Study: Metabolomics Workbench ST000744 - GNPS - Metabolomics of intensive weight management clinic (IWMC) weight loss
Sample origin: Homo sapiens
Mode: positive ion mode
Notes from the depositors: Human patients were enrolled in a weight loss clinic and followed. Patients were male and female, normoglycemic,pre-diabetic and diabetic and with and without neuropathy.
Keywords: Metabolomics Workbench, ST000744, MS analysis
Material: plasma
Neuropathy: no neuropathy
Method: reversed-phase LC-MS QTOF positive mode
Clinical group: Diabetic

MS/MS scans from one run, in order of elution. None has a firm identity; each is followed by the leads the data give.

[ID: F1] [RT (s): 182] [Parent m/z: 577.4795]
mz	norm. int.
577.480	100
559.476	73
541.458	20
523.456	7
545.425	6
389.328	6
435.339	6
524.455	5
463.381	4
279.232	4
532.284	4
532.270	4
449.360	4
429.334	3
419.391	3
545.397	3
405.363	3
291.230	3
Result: Composition C36H65O5+; not identified further. A better scan would help confirm this.

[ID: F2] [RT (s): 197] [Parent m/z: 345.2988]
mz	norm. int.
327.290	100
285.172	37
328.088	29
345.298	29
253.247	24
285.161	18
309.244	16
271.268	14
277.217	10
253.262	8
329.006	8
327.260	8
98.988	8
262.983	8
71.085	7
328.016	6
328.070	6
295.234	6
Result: Composition C20H41O4+; not identified further. A better scan would help confirm this.

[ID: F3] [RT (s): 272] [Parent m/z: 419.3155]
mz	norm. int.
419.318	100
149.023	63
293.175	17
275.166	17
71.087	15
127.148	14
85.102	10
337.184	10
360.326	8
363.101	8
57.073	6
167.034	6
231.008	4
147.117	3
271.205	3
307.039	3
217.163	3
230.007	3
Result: Likely Diisononyl phthalate, CC(C)CCCCCCOC(=O)c1ccccc1C(=O)OCCCCCCC(C)C or a close isomer (C26H42O4, [M+H]+). Class: Benzene and substituted derivatives. (p = 0.73).
Assigned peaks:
- m/z 71.087 C5H11+
- m/z 85.102 C6H13+
- m/z 127.148 C9H19+
- m/z 147.117 C11H15+
- m/z 149.023 C8H5O3+
- m/z 167.034 C8H7O4+
- m/z 271.205 C19H27O+ loss of C7H16O3
- m/z 275.166 C17H23O3+ loss of C9H20O
- m/z 293.175 C17H25O4+ loss of C9H18
- m/z 419.318 precursor
Candidates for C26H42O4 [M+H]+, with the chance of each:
- Diisononyl phthalate, CC(C)CCCCCCOC(=O)c1ccccc1C(=O)OCCCCCCC(C)C: 73%
- Bis(3,5,5-trimethylhexyl) phthalate, CC(CCOC(=O)c1ccccc1C(=O)OCCC(C)CC(C)(C)C)CC(C)(C)C: 8%
- not listed: 19%

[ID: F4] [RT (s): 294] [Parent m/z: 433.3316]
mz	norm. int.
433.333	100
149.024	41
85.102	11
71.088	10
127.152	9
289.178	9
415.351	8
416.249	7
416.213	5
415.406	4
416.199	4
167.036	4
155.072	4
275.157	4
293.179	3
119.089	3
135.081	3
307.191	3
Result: C27H45O4+; most likely C27H44O4 as [M+H]+. No structure assigned.

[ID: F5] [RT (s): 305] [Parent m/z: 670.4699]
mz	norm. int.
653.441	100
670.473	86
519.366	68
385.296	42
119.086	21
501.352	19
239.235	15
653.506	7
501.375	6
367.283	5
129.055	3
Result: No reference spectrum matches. No formula scored well. Mass differences fit NH3 to 653.441. Small ions: 119.086 C9H11+.

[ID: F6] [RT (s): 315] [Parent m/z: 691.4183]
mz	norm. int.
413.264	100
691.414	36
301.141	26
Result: Tentative composition C40H60NaO8+. A better scan would help confirm this. (p = 0.73).
Assigned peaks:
- m/z 301.141 C16H22NaO4+
- m/z 413.264 C24H38NaO4+
- m/z 691.414 precursor

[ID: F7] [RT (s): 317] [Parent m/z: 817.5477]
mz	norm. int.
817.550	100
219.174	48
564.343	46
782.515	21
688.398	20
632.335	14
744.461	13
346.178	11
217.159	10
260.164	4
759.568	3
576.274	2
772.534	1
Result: C48H73N4O7+; most likely C48H69N3O7 as [M+NH4]+. No structure assigned. Class: Benzene and substituted derivatives. (p = 0.74).
Assigned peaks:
- m/z 217.159 C15H21O+
- m/z 219.174 C15H23O+
- m/z 260.164 C16H22NO2+
- m/z 346.178 C18H24N3O4+
- m/z 564.343 C33H46N3O5+
- m/z 576.274 C32H38N3O7+
- m/z 632.335 C36H46N3O7+ loss of C12H27N
- m/z 688.398 C40H54N3O7+ loss of C8H19N
- m/z 744.461 C44H62N3O7+ loss of C4H11N
- m/z 782.515 C48H68N3O6+ loss of H2O + NH3
- m/z 817.550 precursor
Candidates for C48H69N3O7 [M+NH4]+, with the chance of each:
- CC(C)(C)c1cc(Cn2c(=O)n(Cc3cc(C(C)(C)C)c(O)c(C(C)(C)C)c3)c(=O)n(C(O)c3cc(C(C)(C)C)c(O)c(C(C)(C)C)c3)c2=O)cc(C(C)(C)C)c1O (in silico): 12%
- CC(C)(C)c1cc(Cn2c(=O)n(Cc3cc(C(C)(C)C)c(O)c(C(C)(C)C)c3)c(=O)n(Cc3cc(C(C)(C)C)c(O)c(C(C)(C)CO)c3)c2=O)cc(C(C)(C)C)c1O (in silico): 4%
- not listed: 84%

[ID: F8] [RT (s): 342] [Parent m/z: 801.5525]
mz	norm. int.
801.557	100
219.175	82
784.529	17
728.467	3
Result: Tentatively Irganox 3114, CC(C)(C)c1cc(Cn2c(=O)n(Cc3cc(C(C)(C)C)c(O)c(C(C)(C)C)c3)c(=O)n(Cc3cc(C(C)(C)C)c(O)c(C(C)(C)C)c3)c2=O)cc(C(C)(C)C)c1O (C48H69N3O6, [M+NH4]+). Class: Benzene and substituted derivatives. (p = 0.65).
Assigned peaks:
- m/z 219.175 C15H23O+
- m/z 784.529 C48H70N3O6+ loss of NH3
- m/z 801.557 precursor
Candidates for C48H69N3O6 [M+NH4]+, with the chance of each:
- Irganox 3114, CC(C)(C)c1cc(Cn2c(=O)n(Cc3cc(C(C)(C)C)c(O)c(C(C)(C)C)c3)c(=O)n(Cc3cc(C(C)(C)C)c(O)c(C(C)(C)C)c3)c2=O)cc(C(C)(C)C)c1O: 65%
- not listed: 35%

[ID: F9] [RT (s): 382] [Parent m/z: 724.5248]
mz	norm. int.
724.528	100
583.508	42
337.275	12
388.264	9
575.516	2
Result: Tentatively the lipid PE O-36:5 (C41H74NO7P, [M+H]+). (p = 0.59).
Assigned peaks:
- m/z 337.275 C21H37O3+
- m/z 388.264 C27H34NO+
- m/z 583.508 C39H67O3+ loss of C2H8NO4P
- m/z 724.528 precursor

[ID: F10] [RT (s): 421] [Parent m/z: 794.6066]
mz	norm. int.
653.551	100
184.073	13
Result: Tentatively the lipid PC O-38:5 (C46H84NO7P, [M+H]+). (p = 0.50).
Assigned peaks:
- m/z 184.073 C5H15NO4P+

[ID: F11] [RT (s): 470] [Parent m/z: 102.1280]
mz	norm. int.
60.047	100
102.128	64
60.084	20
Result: Tentative composition C6H16N+. Much of the strong signal is not assigned to this ion.

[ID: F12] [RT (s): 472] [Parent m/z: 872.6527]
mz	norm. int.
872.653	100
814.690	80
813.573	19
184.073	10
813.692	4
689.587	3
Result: Composition C50H92NNaO7P+; not identified further.

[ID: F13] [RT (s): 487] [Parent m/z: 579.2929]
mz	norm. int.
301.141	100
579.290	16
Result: Tentative composition C32H44NaO8+. (p = 0.76).
Assigned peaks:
- m/z 301.141 C16H22NaO4+
- m/z 579.290 precursor

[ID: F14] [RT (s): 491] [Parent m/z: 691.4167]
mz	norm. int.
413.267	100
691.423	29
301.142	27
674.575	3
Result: C40H60NaO8+; most likely C40H60O8 as [M+Na]+. No structure assigned. (p = 0.75)

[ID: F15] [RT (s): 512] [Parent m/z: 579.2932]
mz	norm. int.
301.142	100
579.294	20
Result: Tentative composition C32H44NaO8+. A better scan would help confirm this. (p = 0.78)

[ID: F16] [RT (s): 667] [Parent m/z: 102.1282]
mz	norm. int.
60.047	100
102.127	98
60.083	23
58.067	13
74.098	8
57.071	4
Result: Tentative composition C6H16N+. Much of the strong signal is not assigned to this ion.

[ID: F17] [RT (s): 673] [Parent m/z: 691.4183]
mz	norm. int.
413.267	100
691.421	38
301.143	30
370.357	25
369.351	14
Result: Tentative composition C40H60NaO8+. (p = 0.68)
